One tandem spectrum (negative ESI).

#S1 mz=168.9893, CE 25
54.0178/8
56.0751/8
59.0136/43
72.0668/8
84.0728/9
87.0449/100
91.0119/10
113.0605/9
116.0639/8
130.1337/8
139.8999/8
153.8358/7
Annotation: Not annotated. Retention 979 s.

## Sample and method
Organism or sample type: Mus musculus
Mass spectrometer: Thermo Scientific Orbitrap Fusion
Material: liver
Time: 2 days
Method: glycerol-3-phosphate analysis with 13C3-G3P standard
Genotype: Slc25a13 and Gpd2 double knockout
Treatment: 5% glycerol in drinking water
Sample metadata: sample source: Liver
Study: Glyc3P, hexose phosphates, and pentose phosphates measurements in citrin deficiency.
